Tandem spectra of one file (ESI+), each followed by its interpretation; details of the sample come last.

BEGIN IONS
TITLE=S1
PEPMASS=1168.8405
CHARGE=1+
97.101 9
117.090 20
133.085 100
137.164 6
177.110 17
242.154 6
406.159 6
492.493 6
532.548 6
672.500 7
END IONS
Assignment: By mass alone: 133.085 C6H13O3+, 117.090 C6H13O2+, 97.101 C7H13+. Elutes at 23.7 min.

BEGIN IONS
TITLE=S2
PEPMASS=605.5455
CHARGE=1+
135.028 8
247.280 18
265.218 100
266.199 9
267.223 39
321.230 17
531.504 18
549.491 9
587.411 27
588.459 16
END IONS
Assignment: Composition C39H73O4+; not identified further. A better scan would help confirm this. Elutes at 23.7 min.

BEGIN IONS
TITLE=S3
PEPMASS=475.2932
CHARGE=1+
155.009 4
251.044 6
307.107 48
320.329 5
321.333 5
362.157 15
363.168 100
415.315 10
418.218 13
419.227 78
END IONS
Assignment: C28H44O4P+; most likely C28H43O4P as [M+H]+. No structure assigned. A better scan would help confirm this. Elutes at 23.8 min.
Candidates for C28H43O4P [M+H]+, with the chance of each: 0.34 bis(2,4-ditert-butylphenyl) hydrogen phosphate, CC(C)(C)c1ccc(OP(=O)(O)Oc2ccc(C(C)(C)C)cc2C(C)(C)C)c(C(C)(C)C)c1; 0.04 bis(3,5-ditert-butyl-4-hydroxyphenyl)phosphinic acid, CC(C)(C)c1cc(P(=O)(O)c2cc(C(C)(C)C)c(O)c(C(C)(C)C)c2)cc(C(C)(C)C)c1O; 0.03 CC(C)(C)c1cc(-c2cc(C(C)(C)C)cc(C(C)(C)C)c2OP(O)O)c(O)c(C(C)(C)C)c1; 0.03 bis(3,5-ditert-butylphenyl) hydrogen phosphate, CC(C)(C)c1cc(OP(=O)(O)Oc2cc(C(C)(C)C)cc(C(C)(C)C)c2)cc(C(C)(C)C)c1; 0.56 something else
Peak assignments: 251.044 = C12H12O4P+; 307.107 = C16H20O4P+; 363.168 = C20H28O4P+

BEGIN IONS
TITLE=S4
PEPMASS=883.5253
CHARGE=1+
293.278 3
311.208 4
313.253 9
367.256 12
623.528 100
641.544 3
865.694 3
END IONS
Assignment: Probably PI 38:6, C47H79O13P, as [M+H]+. A better scan would help confirm this. Elutes at 23.9 min.

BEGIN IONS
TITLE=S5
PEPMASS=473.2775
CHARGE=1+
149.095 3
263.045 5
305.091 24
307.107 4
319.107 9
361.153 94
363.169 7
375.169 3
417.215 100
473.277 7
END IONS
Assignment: C28H42O4P+; most likely C28H41O4P as [M+H]+. No structure assigned. A better scan would help confirm this. Elutes at 23.9 min.
Candidates for C28H41O4P [M+H]+, with the chance of each: 0.35 CC(C)(C)c1cc2c(c(C(C)(C)C)c1)OP(=O)(O)Oc1c-2cc(C(C)(C)C)cc1C(C)(C)C; 0.65 something else
Peak assignments: 263.045 = C13H12O4P+; 305.091 = C16H18O4P+; 319.107 = C17H20O4P+; 361.153 = C20H26O4P+; 363.169 = C20H28O4P+; 417.215 = C24H34O4P+ (C4H8 lost); 473.277 = C28H42O4P+ (precursor)

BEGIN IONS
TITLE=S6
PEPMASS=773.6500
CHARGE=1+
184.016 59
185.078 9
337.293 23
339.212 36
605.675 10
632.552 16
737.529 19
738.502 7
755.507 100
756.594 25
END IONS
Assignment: Tentative composition C44H90N2O6P+. A better scan would help confirm this. Elutes at 24.0 min.

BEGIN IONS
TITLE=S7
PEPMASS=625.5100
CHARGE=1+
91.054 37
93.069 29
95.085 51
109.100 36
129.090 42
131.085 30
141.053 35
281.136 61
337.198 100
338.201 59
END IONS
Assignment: Ranked ion formulas (unconfirmed): C36H69N2O6+ (score 0.54, explains 92%). Under C36H69N2O6+: peaks explained: 337.198 C19H29O5+, 281.136 C15H21O5+, 141.053 C7H9O3+, 131.085 C10H11+, 129.090 C7H13O2+, 109.100 C8H13+, 95.085 C7H11+, 93.069 C7H9+, 91.054 C7H7+. Elutes at 24.0 min.

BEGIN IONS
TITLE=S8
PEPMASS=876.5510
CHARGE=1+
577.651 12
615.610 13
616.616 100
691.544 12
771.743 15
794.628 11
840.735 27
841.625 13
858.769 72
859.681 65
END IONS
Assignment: Tentative composition C45H83NO13P+. Another ion of the same compound would help confirm this. Much of the strong signal is not assigned to this ion. Elutes at 24.2 min.

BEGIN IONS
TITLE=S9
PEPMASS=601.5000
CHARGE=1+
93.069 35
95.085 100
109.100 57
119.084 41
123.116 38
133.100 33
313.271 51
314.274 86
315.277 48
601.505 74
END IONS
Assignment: By mass alone: 133.100 C10H13+, 123.116 C9H15+, 119.084 C9H11+, 109.100 C8H13+, 95.085 C7H11+, 93.069 C7H9+. Elutes at 24.2 min.

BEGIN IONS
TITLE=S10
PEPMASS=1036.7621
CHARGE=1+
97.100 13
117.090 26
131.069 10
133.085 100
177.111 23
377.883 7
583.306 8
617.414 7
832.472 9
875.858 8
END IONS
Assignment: By mass alone: 133.085 C6H13O3+, 131.069 C6H11O3+, 117.090 C6H13O2+, 97.100 C7H13+. Elutes at 24.3 min.

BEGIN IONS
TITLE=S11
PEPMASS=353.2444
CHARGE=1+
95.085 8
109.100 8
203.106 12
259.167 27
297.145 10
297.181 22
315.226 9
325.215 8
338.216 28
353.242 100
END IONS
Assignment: Mass differences fit C4H8 to 297.181. By mass alone: 109.100 C8H13+, 95.085 C7H11+. Elutes at 24.3 min.

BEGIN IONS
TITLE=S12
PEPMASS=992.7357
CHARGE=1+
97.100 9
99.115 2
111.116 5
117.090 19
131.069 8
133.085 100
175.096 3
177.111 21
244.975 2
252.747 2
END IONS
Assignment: C50H106NO17+; most likely C50H102O17 as [M+NH4]+. No structure assigned. Elutes at 24.4 min.
Candidates for C50H102O17 [M+NH4]+, with the chance of each: 0.50 CCCCCCCCCCCCCCCCCCOCCOCCOCCOCCOCCOCCOCCOCCOCCOCCOCCOCCOCCOCCOCCOCCO; 0.05 CC(C)CCCCCCCCCCCCCCCOCCOCCOCCOCCOCCOCCOCCOCCOCCOCCOCCOCCOCCOCCOCCOCCO; 0.45 something else
Peak assignments: 97.100 = C7H13+; 111.116 = C8H15+; 117.090 = C6H13O2+; 131.069 = C6H11O3+; 133.085 = C6H13O3+; 177.111 = C8H17O4+

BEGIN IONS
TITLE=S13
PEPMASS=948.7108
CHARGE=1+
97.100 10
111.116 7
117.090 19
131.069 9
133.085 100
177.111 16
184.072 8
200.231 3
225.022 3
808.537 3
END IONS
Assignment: Tentatively CCCCCCCCCCCCCCCCCCOCCOCCOCCOCCOCCOCCOCCOCCOCCOCCOCCOCCOCCOCCOCCO or a related isomer (C48H98O16, [M+NH4]+). Likely class: Organooxygen compounds. Elutes at 24.6 min.
Candidates for C48H98O16 [M+NH4]+, with the chance of each: 0.60 CCCCCCCCCCCCCCCCCCOCCOCCOCCOCCOCCOCCOCCOCCOCCOCCOCCOCCOCCOCCOCCO; 0.40 something else
Peak assignments: 97.100 = C7H13+; 111.116 = C8H15+; 117.090 = C6H13O2+; 131.069 = C6H11O3+; 133.085 = C6H13O3+; 177.111 = C8H17O4+

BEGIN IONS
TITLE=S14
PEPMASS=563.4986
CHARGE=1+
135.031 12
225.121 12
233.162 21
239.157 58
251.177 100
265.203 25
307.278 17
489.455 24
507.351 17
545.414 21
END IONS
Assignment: Composition C36H67O4+; not identified further. A better scan would help confirm this. Elutes at 24.9 min.

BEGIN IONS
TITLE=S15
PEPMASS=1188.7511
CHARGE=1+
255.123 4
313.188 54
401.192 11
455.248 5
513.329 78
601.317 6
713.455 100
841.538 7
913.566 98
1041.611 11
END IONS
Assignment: Tentative composition C63H106N5O16+. A better scan would help confirm this. Elutes at 25.0 min.
Peak assignments: 313.188 = C19H25N2O2+; 401.192 = C23H29O6+; 513.329 = C30H45N2O5+; 913.566 = C46H81N4O14+

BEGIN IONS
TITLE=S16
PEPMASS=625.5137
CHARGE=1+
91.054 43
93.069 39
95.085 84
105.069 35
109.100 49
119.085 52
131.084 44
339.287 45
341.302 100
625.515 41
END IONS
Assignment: Tentative composition C41H69O4+. Elutes at 25.1 min.
Peak assignments: 91.054 = C7H7+; 93.069 = C7H9+; 95.085 = C7H11+; 105.069 = C8H9+; 109.100 = C8H13+; 119.085 = C9H11+; 131.084 = C10H11+; 339.287 = C21H39O3+; 341.302 = C21H41O3+; 625.515 = C41H69O4+ (precursor)

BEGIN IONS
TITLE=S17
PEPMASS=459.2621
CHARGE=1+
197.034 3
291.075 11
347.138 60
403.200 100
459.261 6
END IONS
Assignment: Tentative composition C27H40O4P+. Elutes at 25.1 min.
Peak assignments: 291.075 = C15H16O4P+; 347.138 = C19H24O4P+; 403.200 = C23H32O4P+ (C4H8 lost); 459.261 = C27H40O4P+ (precursor)

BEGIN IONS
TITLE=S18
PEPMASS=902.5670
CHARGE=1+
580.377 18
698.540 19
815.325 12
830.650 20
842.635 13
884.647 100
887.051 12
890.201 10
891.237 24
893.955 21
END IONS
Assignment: Tentative composition C47H85NO13P+. Another ion of the same compound would help confirm this. Much of the strong signal is not assigned to this ion. Elutes at 25.2 min.

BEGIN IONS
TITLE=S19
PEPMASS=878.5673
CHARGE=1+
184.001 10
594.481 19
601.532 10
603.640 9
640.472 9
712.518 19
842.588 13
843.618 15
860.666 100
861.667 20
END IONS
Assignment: Tentative composition C45H85NO13P+. Much of the strong signal is not assigned to this ion. Elutes at 25.2 min.

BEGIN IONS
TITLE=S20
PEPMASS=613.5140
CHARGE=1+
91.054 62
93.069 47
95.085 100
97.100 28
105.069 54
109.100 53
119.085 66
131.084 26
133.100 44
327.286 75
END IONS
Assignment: Tentative composition C40H69O4+. Elutes at 25.2 min.
Peak assignments: 91.054 = C7H7+; 93.069 = C7H9+; 95.085 = C7H11+; 97.100 = C7H13+; 105.069 = C8H9+; 109.100 = C8H13+; 119.085 = C9H11+; 131.084 = C10H11+; 133.100 = C10H13+; 327.286 = C20H39O3+

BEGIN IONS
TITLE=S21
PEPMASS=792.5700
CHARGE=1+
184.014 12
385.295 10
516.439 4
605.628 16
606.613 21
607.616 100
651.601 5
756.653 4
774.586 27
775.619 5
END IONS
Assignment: Composition C42H83NO10P+; not identified further. A better scan would help confirm this. Elutes at 25.3 min.

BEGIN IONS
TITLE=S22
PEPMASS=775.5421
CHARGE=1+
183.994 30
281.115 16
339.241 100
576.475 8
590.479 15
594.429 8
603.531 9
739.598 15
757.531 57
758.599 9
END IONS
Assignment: C42H80O10P+; most likely C42H79O10P as [M+H]+. No structure assigned. A better scan would help confirm this. Elutes at 25.4 min.
Peak assignments: 281.115 = C18H17O3+; 590.479 = C37H67O3P+•; 603.531 = C39H71O4+; 757.531 = C42H78O9P+ (H2O lost)

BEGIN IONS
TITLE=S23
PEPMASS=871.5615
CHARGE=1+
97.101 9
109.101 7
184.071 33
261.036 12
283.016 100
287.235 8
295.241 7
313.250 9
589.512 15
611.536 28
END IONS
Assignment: By mass alone: 109.101 C8H13+, 97.101 C7H13+. Elutes at 25.4 min.

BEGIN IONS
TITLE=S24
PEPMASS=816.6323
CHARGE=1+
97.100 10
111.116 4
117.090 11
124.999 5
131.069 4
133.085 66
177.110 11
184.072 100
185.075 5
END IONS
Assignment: By mass alone: 133.085 C6H13O3+, 117.090 C6H13O2+, 97.100 C7H13+. Elutes at 25.5 min.

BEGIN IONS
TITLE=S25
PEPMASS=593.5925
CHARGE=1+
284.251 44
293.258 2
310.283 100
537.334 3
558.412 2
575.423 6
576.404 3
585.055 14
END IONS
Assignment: Tentative composition C38H77N2O2+. Elutes at 25.5 min.

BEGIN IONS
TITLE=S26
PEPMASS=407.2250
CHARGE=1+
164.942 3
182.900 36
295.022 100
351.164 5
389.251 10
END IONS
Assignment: Tentative composition C20H39O4S2+. A better scan would help confirm this. Much of the strong signal is not assigned to this ion. Elutes at 25.6 min.

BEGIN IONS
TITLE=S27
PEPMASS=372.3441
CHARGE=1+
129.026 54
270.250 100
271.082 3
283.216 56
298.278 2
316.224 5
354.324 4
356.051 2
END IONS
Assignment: Tentative composition C22H46NO3+. A better scan would help confirm this. Much of the strong signal is not assigned to this ion. Elutes at 25.9 min.

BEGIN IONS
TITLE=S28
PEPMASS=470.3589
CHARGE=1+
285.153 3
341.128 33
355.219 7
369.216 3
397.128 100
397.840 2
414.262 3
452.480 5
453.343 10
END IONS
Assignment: Composition C30H48NO3+; not identified further. A better scan would help confirm this. Much of the strong signal is not assigned to this ion. Elutes at 25.9 min.

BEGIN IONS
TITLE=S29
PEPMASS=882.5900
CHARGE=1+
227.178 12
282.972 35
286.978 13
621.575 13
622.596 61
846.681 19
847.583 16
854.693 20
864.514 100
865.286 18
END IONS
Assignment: Tentative composition C45H87NO13P+. The selected precursor is its M+2 isotope peak. Elutes at 26.0 min.

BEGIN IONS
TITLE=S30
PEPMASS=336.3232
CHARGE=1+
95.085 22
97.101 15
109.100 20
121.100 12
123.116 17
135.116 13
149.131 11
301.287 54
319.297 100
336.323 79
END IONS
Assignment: Composition C22H42NO+; not identified further. Elutes at 26.2 min.
Peak assignments: 95.085 = C7H11+; 97.101 = C7H13+; 109.100 = C8H13+; 121.100 = C9H13+; 123.116 = C9H15+; 135.116 = C10H15+; 149.131 = C11H17+; 301.287 = C22H37+ (H2O + NH3 lost); 319.297 = C22H39O+ (NH3 lost); 336.323 = C22H42NO+ (precursor)

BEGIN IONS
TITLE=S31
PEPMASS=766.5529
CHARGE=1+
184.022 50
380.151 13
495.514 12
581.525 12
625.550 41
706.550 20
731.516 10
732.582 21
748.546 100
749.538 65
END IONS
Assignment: Tentative composition C40H81NO10P+. A better scan would help confirm this. Elutes at 26.3 min.

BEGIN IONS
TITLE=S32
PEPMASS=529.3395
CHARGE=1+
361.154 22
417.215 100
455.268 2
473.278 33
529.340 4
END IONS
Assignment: Tentative composition C32H50O4P+. Elutes at 26.3 min.
Peak assignments: 361.154 = C20H26O4P+; 417.215 = C24H34O4P+; 473.278 = C28H42O4P+ (C4H8 lost); 529.340 = C32H50O4P+ (precursor)

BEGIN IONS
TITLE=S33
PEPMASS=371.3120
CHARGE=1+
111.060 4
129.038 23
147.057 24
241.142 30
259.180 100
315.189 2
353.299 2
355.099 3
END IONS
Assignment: Composition C22H43O4+; not identified further. A better scan would help confirm this. Much of the strong signal is not assigned to this ion. Elutes at 26.4 min.

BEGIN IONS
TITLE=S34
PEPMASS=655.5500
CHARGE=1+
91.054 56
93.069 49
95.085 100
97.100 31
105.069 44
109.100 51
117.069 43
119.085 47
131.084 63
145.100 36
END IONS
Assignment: By mass alone: 145.100 C11H13+, 131.084 C10H11+, 119.085 C9H11+, 117.069 C9H9+, 109.100 C8H13+, 105.069 C8H9+, 97.100 C7H13+, 95.085 C7H11+, 93.069 C7H9+, 91.054 C7H7+. Ranked ion formulas (unconfirmed): C45H71N2O+ (score 0.14, explains 88%). Elutes at 26.6 min.

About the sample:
Organism: Homo sapiens
MS platform: LTQ Orbitrap Velos
Preparation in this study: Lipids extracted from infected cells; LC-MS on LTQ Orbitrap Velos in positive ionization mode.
Sample: dose: MOI 5; material: cells; treatment: icSARS-CoV delta ORF6 mutant infection; strain: 2B4; method: lipidomics, positive ionization, LTQ Orbitrap Velos; time: 48 h post-infection
Data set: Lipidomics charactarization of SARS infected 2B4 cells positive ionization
